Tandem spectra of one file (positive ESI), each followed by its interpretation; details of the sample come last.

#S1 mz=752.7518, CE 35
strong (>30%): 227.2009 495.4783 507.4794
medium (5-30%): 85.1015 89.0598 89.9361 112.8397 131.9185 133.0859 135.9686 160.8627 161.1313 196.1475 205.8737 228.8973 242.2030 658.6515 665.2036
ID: Fragments with one fitting formula: 89.0598 C4H9O2+, 85.1015 C6H13+. Commonly read as 89.0598 (polyethylene glycol unit), though other structures fit. RT 790 s.

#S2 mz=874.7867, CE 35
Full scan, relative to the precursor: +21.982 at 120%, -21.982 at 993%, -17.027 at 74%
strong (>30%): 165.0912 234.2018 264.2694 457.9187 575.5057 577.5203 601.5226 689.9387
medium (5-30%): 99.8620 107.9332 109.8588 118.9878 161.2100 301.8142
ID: Fragment formulas: 575.5057 C37H67O4+, 165.0912 C10H13O2+. Composition C55H104NO6+; not identified further. RT 791 s.

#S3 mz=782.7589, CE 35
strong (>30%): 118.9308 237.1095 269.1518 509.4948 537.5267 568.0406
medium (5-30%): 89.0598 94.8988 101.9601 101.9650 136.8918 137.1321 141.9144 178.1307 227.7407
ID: Composition C49H100NO5+; not identified further. A better scan would help confirm this. RT 792 s.

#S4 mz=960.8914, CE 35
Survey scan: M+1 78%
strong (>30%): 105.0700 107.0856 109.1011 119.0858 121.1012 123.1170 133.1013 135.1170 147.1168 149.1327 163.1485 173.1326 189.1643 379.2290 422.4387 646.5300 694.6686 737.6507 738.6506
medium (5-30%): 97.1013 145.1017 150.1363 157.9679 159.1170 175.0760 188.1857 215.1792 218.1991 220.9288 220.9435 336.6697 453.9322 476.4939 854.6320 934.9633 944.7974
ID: Fragments with one fitting formula: 149.1327 C11H17+, 135.1170 C10H15+, 123.1170 C9H15+, 121.1012 C9H13+, 119.0858 C9H11+, 109.1011 C8H13+, 107.0856 C8H11+, 105.0700 C8H9+. RT 793 s.

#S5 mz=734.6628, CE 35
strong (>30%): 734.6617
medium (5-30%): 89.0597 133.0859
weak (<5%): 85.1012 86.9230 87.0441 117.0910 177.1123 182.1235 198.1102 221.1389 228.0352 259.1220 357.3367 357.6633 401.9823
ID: Fragments with one fitting formula: 117.0910 C6H13O2+, 89.0597 C4H9O2+, 87.0441 C4H7O2+, 85.1012 C6H13+. Commonly read as 89.0597 (polyethylene glycol unit), though other structures fit. RT 793 s.

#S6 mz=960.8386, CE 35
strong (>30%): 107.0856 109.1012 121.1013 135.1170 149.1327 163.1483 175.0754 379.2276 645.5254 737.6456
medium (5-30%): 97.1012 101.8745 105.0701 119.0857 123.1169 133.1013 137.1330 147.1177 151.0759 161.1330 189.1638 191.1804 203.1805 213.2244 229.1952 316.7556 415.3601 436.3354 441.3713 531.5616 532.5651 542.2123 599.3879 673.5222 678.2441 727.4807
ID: Fragments with one fitting formula: 163.1483 C12H19+, 149.1327 C11H17+, 135.1170 C10H15+, 123.1169 C9H15+, 121.1013 C9H13+, 119.0857 C9H11+, 109.1012 C8H13+, 107.0856 C8H11+. The spectrum may be mixed. RT 795 s.

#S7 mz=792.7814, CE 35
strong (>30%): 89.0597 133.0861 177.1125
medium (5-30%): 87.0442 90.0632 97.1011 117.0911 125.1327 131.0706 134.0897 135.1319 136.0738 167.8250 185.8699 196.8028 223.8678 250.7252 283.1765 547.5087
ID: Ion formula probably C51H102NO4+. Another ion of the same compound would help confirm this. The spectrum may be mixed. RT 795 s.

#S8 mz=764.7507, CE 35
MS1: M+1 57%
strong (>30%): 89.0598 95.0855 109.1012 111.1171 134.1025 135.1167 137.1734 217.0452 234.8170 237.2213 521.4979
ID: Ion formula probably C49H98NO4+. A better scan would help confirm this. RT 798 s.

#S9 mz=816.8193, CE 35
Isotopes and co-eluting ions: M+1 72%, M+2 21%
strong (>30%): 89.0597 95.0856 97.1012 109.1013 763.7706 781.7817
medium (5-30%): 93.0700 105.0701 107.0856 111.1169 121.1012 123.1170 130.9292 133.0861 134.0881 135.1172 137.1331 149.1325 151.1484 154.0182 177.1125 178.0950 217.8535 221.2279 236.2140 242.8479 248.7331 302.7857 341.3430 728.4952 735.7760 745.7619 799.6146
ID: Assigned ions: 781.7817 C54H101O2+, 763.7706 C54H99O+, 109.1013 C8H13+, 95.0856 C7H11+. Ion formula probably C54H106NO3+. RT 800 s.
Chance of each structure for C54H102O3 [M+NH4]+: 10% C=CCCCCCCCCCCCCCCCC(O)C(CC=CCCCCC)OC(CC=CCCCCC)C(O)CCCCCCCCCCCCCCCC=C; 7% C=C1C(=O)OC(C)(CCCCCCCCCCCCCCCCCCCCCCCCCCCCCCCCCCCCC=CCCCCCCCCCC)C1O (in silico); 5% 3-pentacont-1-enyloxolane-2,5-dione, CCCCCCCCCCCCCCCCCCCCCCCCCCCCCCCCCCCCCCCCCCCCCCCCC=CC1CC(=O)OC1=O; 78% something else

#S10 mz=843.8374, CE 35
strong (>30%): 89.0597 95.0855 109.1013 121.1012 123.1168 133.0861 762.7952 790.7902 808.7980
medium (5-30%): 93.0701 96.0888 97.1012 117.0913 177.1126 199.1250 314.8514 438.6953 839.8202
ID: Ion formula probably C56H108NO3+. The selected precursor is its M+1 isotope peak. The spectrum may be mixed. RT 800 s.

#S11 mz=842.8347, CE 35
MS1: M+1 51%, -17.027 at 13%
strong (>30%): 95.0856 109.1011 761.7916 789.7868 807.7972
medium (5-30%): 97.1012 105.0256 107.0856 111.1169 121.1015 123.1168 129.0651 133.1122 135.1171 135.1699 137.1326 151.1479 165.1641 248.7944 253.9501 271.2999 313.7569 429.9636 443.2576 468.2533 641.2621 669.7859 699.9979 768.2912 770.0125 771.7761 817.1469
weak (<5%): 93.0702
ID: Ion formula probably C56H108NO3+. RT 800 s.

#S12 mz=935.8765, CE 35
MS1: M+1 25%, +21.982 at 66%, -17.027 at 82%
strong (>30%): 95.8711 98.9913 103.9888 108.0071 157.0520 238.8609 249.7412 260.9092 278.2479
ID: Ion formula probably C58H115N2O6+. Another ion of the same compound would help confirm this. RT 801 s.

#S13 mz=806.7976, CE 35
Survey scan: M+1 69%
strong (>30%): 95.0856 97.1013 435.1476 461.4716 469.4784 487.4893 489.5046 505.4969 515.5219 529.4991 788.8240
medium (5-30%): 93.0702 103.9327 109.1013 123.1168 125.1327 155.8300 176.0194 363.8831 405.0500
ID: Fragments with one fitting formula: 125.1327 C9H17+, 123.1168 C9H15+, 109.1013 C8H13+, 97.1013 C7H13+, 95.0856 C7H11+, 93.0702 C7H9+. RT 801 s.

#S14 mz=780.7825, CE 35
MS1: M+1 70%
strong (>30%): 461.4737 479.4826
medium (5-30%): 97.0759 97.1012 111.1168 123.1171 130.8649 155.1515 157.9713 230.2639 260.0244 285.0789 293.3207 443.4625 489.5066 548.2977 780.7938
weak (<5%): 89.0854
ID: Ion formula probably C50H102NO4+. A better scan would help confirm this. Much of the strong signal is not assigned to this ion. RT 801 s.

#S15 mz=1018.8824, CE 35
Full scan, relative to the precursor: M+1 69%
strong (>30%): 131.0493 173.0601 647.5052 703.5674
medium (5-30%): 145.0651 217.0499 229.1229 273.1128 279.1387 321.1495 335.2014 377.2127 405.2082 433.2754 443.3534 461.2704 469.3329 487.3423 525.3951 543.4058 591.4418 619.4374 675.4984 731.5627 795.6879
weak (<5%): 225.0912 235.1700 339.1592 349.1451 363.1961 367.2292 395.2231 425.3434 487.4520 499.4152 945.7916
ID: Ion formula probably C66H116NO6+. RT 802 s.

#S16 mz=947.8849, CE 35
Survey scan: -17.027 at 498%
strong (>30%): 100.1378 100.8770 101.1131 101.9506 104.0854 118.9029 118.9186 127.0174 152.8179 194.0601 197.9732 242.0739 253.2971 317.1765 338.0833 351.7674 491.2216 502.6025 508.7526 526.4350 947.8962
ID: Ion formula probably C60H116NO6+. The selected precursor is its M+1 isotope peak. RT 803 s.

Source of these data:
Sample origin: Homo sapiens
MS platform: Obitrap ID-X Tribrid
Decomposition stage: Skeletonised
Material: tibial bone
Method: reversed-phase C18, positive ESI, lipidomics
Clinical group: deceased body donor
Time: 219 days post-mortem
Title: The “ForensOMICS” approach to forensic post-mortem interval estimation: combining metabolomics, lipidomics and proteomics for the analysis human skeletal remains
